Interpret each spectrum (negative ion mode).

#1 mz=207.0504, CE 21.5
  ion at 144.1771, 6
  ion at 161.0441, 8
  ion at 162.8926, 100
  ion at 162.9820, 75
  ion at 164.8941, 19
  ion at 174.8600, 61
Likely inorganic or metal-containing ion. The spectrum may be mixed. RT = 1276 s

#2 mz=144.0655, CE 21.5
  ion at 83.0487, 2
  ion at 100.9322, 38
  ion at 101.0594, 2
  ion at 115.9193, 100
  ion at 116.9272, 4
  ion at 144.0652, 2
Likely inorganic or metal-containing ion. RT = 1278 s

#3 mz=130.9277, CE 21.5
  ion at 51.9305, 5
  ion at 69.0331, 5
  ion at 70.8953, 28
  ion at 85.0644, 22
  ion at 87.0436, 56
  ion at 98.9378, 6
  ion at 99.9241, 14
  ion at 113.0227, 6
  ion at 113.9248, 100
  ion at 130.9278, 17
Likely inorganic or metal-containing ion. The spectrum may be mixed. RT = 1277 s

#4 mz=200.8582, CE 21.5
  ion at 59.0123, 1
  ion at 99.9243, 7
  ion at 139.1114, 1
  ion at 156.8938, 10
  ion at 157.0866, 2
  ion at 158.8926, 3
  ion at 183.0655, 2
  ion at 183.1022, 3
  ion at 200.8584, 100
Likely inorganic or metal-containing ion. The spectrum may be mixed. RT = 1275 s

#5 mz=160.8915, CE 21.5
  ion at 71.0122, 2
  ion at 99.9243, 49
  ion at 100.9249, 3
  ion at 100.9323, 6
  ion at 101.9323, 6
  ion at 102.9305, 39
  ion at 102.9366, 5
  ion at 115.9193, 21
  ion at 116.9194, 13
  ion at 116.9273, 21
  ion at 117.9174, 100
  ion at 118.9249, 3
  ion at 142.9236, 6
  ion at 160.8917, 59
Likely inorganic or metal-containing ion. The spectrum may be mixed. RT = 1276 s

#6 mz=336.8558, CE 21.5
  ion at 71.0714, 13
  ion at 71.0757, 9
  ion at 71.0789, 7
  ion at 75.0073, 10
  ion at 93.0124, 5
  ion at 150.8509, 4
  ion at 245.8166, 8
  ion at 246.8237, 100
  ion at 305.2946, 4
Likely inorganic or metal-containing ion. This scan alone may not settle the call. RT = 1281 s

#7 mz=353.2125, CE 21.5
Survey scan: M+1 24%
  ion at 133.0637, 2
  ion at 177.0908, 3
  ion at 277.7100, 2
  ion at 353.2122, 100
Best ion formula, uncertain: C23H29O3-. RT = 1281 s

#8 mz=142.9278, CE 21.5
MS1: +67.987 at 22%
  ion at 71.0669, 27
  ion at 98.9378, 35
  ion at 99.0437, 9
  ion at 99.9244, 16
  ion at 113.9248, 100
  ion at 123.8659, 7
Likely inorganic or metal-containing ion. RT = 1277 s

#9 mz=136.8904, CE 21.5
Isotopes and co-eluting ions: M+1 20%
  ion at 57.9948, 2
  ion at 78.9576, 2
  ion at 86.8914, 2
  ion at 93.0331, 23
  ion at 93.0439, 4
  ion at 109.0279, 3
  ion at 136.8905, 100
Likely inorganic or metal-containing ion. This scan alone may not settle the call. RT = 1279 s

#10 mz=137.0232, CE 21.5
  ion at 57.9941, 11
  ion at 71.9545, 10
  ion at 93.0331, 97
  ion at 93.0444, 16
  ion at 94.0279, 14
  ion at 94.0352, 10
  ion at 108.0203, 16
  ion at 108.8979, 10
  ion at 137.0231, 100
Neutral losses: CO2 to 93.0331. The spectrum may be mixed. RT = 1278 s

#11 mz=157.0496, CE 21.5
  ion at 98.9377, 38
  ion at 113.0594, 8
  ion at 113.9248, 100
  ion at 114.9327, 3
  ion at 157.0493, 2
Likely inorganic or metal-containing ion. The spectrum may be mixed. RT = 1281 s

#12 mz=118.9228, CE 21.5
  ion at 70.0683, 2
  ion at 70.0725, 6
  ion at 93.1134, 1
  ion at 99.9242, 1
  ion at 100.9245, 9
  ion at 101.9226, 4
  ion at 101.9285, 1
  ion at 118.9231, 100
Likely inorganic or metal-containing ion. The spectrum may be mixed. RT = 1280 s

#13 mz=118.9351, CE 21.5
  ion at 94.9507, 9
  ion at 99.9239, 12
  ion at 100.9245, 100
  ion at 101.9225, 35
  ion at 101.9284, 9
Likely inorganic or metal-containing ion. This scan alone may not settle the call. The spectrum may be mixed. RT = 1278 s

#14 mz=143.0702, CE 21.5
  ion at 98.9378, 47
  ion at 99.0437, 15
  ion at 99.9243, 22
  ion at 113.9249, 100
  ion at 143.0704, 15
Likely inorganic or metal-containing ion. The spectrum may be mixed. RT = 1276 s

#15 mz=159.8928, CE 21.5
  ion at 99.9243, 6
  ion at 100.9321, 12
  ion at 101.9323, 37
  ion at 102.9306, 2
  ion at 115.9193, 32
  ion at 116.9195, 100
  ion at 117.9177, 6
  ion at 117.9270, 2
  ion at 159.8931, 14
Likely inorganic or metal-containing ion. The spectrum may be mixed. RT = 1279 s

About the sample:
Sample origin: Solanum lycopersicum
Acquired on: Thermo Q Exactive Plus Orbitrap
This injection: method: C30 reversed phase, negative mode; strain: Moneymaker; extract: isopropanol/chloroform/methanol lipid extraction; treatment: control (no waterlogging); material: roots
Title: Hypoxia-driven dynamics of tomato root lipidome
